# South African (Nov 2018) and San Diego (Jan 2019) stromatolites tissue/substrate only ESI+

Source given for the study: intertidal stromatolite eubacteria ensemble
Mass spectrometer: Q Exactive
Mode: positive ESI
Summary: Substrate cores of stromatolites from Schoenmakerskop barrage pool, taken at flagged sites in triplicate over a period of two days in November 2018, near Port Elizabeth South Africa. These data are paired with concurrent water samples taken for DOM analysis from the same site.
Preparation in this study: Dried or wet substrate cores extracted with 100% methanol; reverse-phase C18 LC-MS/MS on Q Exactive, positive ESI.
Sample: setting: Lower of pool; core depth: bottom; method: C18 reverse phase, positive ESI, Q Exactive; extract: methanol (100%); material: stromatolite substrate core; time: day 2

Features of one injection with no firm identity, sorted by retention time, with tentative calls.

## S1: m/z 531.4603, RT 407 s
{"mass": [81.0700,83.0856,93.0698,95.0854,97.1012,107.0854,109.1011,111.1168,121.1010,123.1167,135.1166,137.1324,149.1331,345.3514,363.3624,385.3820,403.3925,437.3971], "ab": [75,51,12,100,55,16,71,26,21,44,35,17,19,44,17,33,20,21], "ion": ["C6H9+","C6H11+","C7H9+","C7H11+","C7H13+","C8H11+","C8H13+","C8H15+","","C9H15+","C10H15+","C10H17+","C11H17+","","","C28H49+","C28H51O+",""]}
C31H63O6+; most likely C31H62O6 as [M+H]+. No structure assigned.
Possible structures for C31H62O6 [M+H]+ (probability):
- 2-[1,2,2,3,3-pentakis(2-hydroxyethyl)cyclononadecyl]ethanol, OCCC1(CCO)CCCCCCCCCCCCCCCCC(CCO)(CCO)C1(CCO)CCO: 10%
- [1,2,2,3,3-pentakis(hydroxymethyl)cyclopentacosyl]methanol, OCC1(CO)CCCCCCCCCCCCCCCCCCCCCCC(CO)(CO)C1(CO)CO: 9%
- none of these: 81%

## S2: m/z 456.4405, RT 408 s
{"mass": [81.0697,83.0143,89.0597,95.0854,103.0748,189.2156,290.1914,292.8034,336.3621,344.0740,350.3819,366.3747,392.3897,424.4161,437.5283,456.4407], "ab": [3,3,4,7,3,3,3,4,61,3,5,5,7,12,3,100], "ion": ["C6H9+","","","C7H11+","C5H11O2+","","","","C23H46N+","","","","C26H50NO+ (C2H8O2 lost)","C27H54NO2+ (CH4O lost)","","C28H58NO3+ (precursor)"]}
Ion formula probably C28H58NO3+.

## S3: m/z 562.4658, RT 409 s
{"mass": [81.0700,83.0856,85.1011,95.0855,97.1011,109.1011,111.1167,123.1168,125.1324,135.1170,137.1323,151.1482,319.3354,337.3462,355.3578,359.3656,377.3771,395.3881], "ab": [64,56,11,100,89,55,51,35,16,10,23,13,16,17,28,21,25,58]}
Ranked ion formulas (unconfirmed): C35H64NO2S+ (score 0.82, explains 96%); C31H64NO7+ (score 0.18, explains 88%). Top candidate: [M+H]+ of C35H63NO2S. Under C35H64NO2S+: main product ions: 395.3881 C26H51O2+, 377.3771 C26H49O+, 355.3578 C23H47O2+, 337.3462 C23H45O+, 319.3354 C23H43+, 151.1482 C11H19+, 137.1323 C10H17+, 135.1170 C10H15+, 125.1324 C9H17+, 123.1168 C9H15+, 111.1167 C8H15+, 109.1011 C8H13+, 97.1011 C7H13+, 95.0855 C7H11+, 85.1011 C6H13+, 83.0856 C6H11+, 81.0700 C6H9+.

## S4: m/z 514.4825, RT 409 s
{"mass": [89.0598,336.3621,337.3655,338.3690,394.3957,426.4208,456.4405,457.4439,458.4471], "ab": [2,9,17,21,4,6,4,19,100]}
Ion formula probably C31H64NO4+. This scan alone may not settle the call. Some main peaks are unassigned, so the spectrum may be mixed.

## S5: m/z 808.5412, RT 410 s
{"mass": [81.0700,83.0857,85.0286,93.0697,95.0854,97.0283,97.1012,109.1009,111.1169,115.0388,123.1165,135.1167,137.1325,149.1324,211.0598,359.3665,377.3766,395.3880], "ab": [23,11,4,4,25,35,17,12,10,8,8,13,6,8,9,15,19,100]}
Small ions: 149.1324 C11H17+, 137.1325 C10H17+, 135.1167 C10H15+, 123.1165 C9H15+, 115.0388 C5H7O3+, 111.1169 C8H15+, 109.1009 C8H13+, 97.1012 C7H13+, 97.0283 C5H5O2+, 95.0854 C7H11+, 83.0857 C6H11+, 81.0700 C6H9+.

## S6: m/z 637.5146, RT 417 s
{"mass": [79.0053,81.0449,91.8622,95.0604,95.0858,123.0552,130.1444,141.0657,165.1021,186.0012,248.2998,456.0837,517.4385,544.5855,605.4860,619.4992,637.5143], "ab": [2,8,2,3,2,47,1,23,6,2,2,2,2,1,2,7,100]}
Small ions: 165.1021 C9H13N2O+, 141.0657 C6H9N2O2+, 123.0552 C6H7N2O+, 95.0604 C5H7N2+, 81.0449 C4H5N2+.

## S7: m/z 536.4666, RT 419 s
{"mass": [147.0664,168.1280,449.3587,478.4224,495.3136,536.4659], "ab": [2,3,13,100,3,99], "ion": ["","","C26H50NaO4+ (C5H13N lost)","C28H57NNaO3+ (C3H6O lost)","","C31H63NNaO4+ (precursor)"]}
Ion formula probably C31H63NNaO4+. Another ion of the same compound would help confirm this.

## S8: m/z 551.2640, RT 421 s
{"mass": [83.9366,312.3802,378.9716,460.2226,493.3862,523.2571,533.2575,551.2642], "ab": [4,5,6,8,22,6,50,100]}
Ion formula probably C33H35N4O4+. This scan alone may not settle the call.

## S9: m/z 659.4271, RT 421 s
{"mass": [105.0699,107.0853,109.1011,119.0853,121.1013,133.1011,135.0808,143.0853,145.1013,147.0805,149.0961,157.1011,159.0806,161.0960,171.1169,195.1161,197.1324,199.1483], "ab": [7,9,100,14,9,7,10,7,8,15,9,14,7,7,7,7,9,8], "ion": ["C8H9+","C8H11+","C8H13+","C9H11+","","C10H13+","C9H11O+","C11H11+","C11H13+","C10H11O+","C10H13O+","C12H13+","C11H11O+","C11H13O+","C13H15+","C15H15+","C15H17+","C15H19+"]}
[M+H]+ of C42H58O6, probably Fucoxanthin, CC(=O)OC1CC(C)(C)C(=C=CC(C)=CC=CC(C)=CC=CC=C(C)C=CC=C(C)C(=O)CC23OC2(C)CC(O)CC3(C)C)C(C)(O)C1.
Possible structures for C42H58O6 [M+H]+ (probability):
- Fucoxanthin, CC(=O)OC1CC(C)(C)C(=C=CC(C)=CC=CC(C)=CC=CC=C(C)C=CC=C(C)C(=O)CC23OC2(C)CC(O)CC3(C)C)C(C)(O)C1: 88%
- none of these: 12%

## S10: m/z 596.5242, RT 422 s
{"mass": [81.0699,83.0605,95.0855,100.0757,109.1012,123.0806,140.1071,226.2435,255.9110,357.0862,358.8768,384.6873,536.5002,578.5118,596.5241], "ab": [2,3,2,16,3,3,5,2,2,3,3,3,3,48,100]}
Small ions: 140.1071 C8H14NO+, 123.0806 C8H11O+, 109.1012 C8H13+, 100.0757 C5H10NO+, 83.0605 C4H7N2+.

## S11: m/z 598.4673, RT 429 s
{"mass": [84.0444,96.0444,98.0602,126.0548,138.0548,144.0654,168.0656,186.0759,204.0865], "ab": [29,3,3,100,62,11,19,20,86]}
Small ions: 168.0656 C8H10NO3+, 144.0654 C6H10NO3+, 138.0548 C7H8NO2+, 126.0548 C6H8NO2+, 84.0444 C4H6NO+. Commonly read as 84.0444 (glutamate or glutamine fragment), though other structures fit.

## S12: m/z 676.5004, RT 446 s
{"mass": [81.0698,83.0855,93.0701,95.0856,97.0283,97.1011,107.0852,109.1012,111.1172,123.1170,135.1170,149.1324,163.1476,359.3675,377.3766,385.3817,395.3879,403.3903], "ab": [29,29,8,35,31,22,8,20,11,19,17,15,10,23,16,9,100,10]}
Small ions: 163.1476 C12H19+, 149.1324 C11H17+, 135.1170 C10H15+, 123.1170 C9H15+, 111.1172 C8H15+, 109.1012 C8H13+, 107.0852 C8H11+, 97.1011 C7H13+, 97.0283 C5H5O2+, 95.0856 C7H11+, 93.0701 C7H9+, 83.0855 C6H11+, 81.0698 C6H9+.

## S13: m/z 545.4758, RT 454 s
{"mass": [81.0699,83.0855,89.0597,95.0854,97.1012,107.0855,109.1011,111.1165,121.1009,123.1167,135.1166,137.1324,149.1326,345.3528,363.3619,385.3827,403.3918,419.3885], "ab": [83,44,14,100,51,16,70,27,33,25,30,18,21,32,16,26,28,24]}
Small ions: 149.1326 C11H17+, 137.1324 C10H17+, 135.1166 C10H15+, 123.1167 C9H15+, 111.1165 C8H15+, 109.1011 C8H13+, 107.0855 C8H11+, 97.1012 C7H13+, 95.0854 C7H11+, 89.0597 C4H9O2+, 83.0855 C6H11+, 81.0699 C6H9+.

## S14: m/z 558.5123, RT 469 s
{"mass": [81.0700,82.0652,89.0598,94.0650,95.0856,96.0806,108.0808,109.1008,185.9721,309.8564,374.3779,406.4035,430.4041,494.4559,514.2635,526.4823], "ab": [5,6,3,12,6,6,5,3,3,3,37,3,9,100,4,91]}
Small ions: 108.0808 C7H10N+, 96.0806 C6H10N+, 95.0856 C7H11+, 94.0650 C6H8N+, 82.0652 C5H8N+, 81.0700 C6H9+.

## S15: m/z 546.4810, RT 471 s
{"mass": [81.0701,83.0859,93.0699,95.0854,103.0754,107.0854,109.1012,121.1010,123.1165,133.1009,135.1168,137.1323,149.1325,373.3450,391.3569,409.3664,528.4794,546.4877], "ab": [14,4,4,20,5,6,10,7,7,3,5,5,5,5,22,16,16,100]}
Small ions: 149.1325 C11H17+, 137.1323 C10H17+, 135.1168 C10H15+, 133.1009 C10H13+, 123.1165 C9H15+, 109.1012 C8H13+, 107.0854 C8H11+, 103.0754 C5H11O2+, 95.0854 C7H11+, 93.0699 C7H9+, 83.0859 C6H11+, 81.0701 C6H9+.

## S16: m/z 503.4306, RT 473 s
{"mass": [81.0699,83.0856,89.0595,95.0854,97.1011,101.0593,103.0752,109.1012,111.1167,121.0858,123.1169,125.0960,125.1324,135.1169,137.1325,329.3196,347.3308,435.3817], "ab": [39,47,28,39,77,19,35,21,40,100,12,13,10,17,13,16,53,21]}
Ranked ion formulas (unconfirmed): C29H59O6+ (score 0.75, explains 86%). Top candidate: [M+H]+ of C29H58O6. Under C29H59O6+: peaks explained: 435.3817 C28H51O3+, 137.1325 C10H17+, 135.1169 C10H15+, 125.1324 C9H17+, 125.0960 C8H13O+, 123.1169 C9H15+, 111.1167 C8H15+, 109.1012 C8H13+, 103.0752 C5H11O2+, 101.0593 C5H9O2+, 97.1011 C7H13+, 95.0854 C7H11+, 83.0856 C6H11+, 81.0699 C6H9+.

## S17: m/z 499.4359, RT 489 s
{"mass": [81.0700,83.0855,89.0598,93.0698,95.0490,95.0854,97.1012,99.0440,107.0701,107.0854,109.1011,121.1012,127.0754,133.1011,135.1167,357.3513,375.3624,431.3877], "ab": [42,23,17,34,29,47,19,89,17,28,28,39,23,20,28,34,100,19], "ion": ["C6H9+","C6H11+","","C7H9+","C6H7O+","C7H11+","C7H13+","C5H7O2+","C4H11O3+","C8H11+","C8H13+","","C7H11O2+","C10H13+","C10H15+","","","C29H51O2+ (CH8O3 lost)"]}
Ion formula C30H59O5+; adduct and structure open. Another ion of the same compound would help confirm this.

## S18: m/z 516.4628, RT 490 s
{"mass": [81.0700,83.0857,89.0598,93.0698,95.0489,95.0854,97.1012,99.0441,107.0854,109.1012,121.1009,127.0751,133.1012,135.1169,357.3524,375.3623,393.3723,431.3882], "ab": [43,19,17,23,30,31,23,79,18,23,24,26,16,22,23,100,21,24], "ion": ["C6H9+","C6H11+","","C7H9+","C6H7O+","C7H11+","C7H13+","C5H7O2+","C8H11+","C8H13+","","C7H11O2+","C10H13+","C10H15+","","","","C29H51O2+ (CH11NO3 lost)"]}
C30H62NO5+; most likely C30H58O5 as [M+NH4]+. No structure assigned.

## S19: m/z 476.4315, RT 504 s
{"mass": [81.0698,83.0853,85.1011,95.0854,97.0647,97.1013,107.0703,107.0855,109.1011,111.1164,121.1011,135.1167,149.1326,153.1260,317.3196,335.3300,409.3673,441.3930], "ab": [9,9,6,9,4,11,5,5,6,5,7,7,6,5,5,13,100,32], "ion": ["C6H9+","C6H11+","C6H13+","C7H11+","C6H9O+","C7H13+","C4H11O3+","C8H11+","C8H13+","C8H15+","","C10H15+","C11H17+","","","","C26H49O3+ (CH9NO2 lost)","C27H53O4+ (H2O + NH3 lost)"]}
Ion formula probably C27H58NO5+. Another ion of the same compound would help confirm this.

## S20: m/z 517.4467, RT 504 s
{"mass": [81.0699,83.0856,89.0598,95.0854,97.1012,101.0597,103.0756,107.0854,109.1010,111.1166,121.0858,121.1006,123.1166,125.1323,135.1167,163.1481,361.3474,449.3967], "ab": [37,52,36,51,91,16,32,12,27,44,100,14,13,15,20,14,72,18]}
Ranked ion formulas (unconfirmed): C30H61O6+ (score 0.76, explains 86%). Top candidate: [M+H]+ of C30H60O6. Under C30H61O6+: main product ions: 163.1481 C12H19+, 135.1167 C10H15+, 125.1323 C9H17+, 123.1166 C9H15+, 111.1166 C8H15+, 109.1010 C8H13+, 107.0854 C8H11+, 103.0756 C5H11O2+, 101.0597 C5H9O2+, 97.1012 C7H13+, 95.0854 C7H11+, 83.0856 C6H11+, 81.0699 C6H9+.

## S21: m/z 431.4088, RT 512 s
{"mass": [75.0442,81.0700,82.0732,83.0856,84.0889,85.1012,89.0596,93.0546,95.0853,96.0888,97.1011,107.0701,109.1011,111.1167,123.1166,124.1200,125.1323,396.3891], "ab": [28,23,5,77,5,25,34,9,32,6,100,56,19,47,10,5,15,5], "ion": ["C3H7O2+","C6H9+","","C6H11+","","C6H13+","","C3H9O3+","C7H11+","","C7H13+","C4H11O3+","C8H13+","C8H15+","C9H15+","","C9H17+",""]}
Ion formula probably C26H55O4+.

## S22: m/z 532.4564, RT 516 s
{"mass": [79.0545,81.0700,83.0856,89.0594,93.0698,95.0853,97.1011,103.0752,109.1009,121.0858,121.1009,123.1167,135.1166,331.3351,349.3458,359.3292,377.3398,465.3931], "ab": [15,56,26,30,19,59,37,25,45,54,30,23,25,40,100,39,69,24], "ion": ["C6H7+","C6H9+","C6H11+","","C7H9+","C7H11+","C7H13+","C5H11O2+","C8H13+","","","C9H15+","C10H15+","","","","","C29H53O4+ (CH9NO2 lost)"]}
Ion formula probably C30H62NO6+. Another ion of the same compound would help confirm this.

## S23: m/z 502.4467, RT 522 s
{"mass": [75.0442,81.0700,83.0856,89.0597,93.0544,93.0698,95.0854,97.1011,107.0854,109.1011,111.1167,121.1009,123.1167,135.1161,137.1324,357.3516,375.3625,449.3972], "ab": [21,81,59,17,15,21,100,71,18,57,27,30,37,22,16,20,39,23], "ion": ["C3H7O2+","C6H9+","C6H11+","","C3H9O3+","C7H9+","C7H11+","C7H13+","C8H11+","C8H13+","C8H15+","","C9H15+","C10H15+","C10H17+","C26H45+","C26H47O+","C29H53O3+ (2 H2O + NH3 lost)"]}
Ion formula probably C29H60NO5+.

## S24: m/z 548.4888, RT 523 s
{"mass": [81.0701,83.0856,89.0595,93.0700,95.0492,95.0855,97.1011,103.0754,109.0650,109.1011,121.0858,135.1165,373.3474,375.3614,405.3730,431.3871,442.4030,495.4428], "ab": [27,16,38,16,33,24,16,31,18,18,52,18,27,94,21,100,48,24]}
Small ions: 135.1165 C10H15+, 109.1011 C8H13+, 109.0650 C7H9O+, 103.0754 C5H11O2+, 97.1011 C7H13+, 95.0855 C7H11+, 95.0492 C6H7O+, 93.0700 C7H9+, 89.0595 C4H9O2+, 83.0856 C6H11+, 81.0701 C6H9+. Commonly read as 89.0595 (polyethylene glycol unit), though other structures fit. Ranked ion formulas (unconfirmed): C31H66NO6+ (score 0.28, explains 74%).

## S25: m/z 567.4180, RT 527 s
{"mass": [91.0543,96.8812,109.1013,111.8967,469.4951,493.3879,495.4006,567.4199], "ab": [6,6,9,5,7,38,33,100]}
Ion formula probably C40H55O2+. This scan alone may not settle the call.
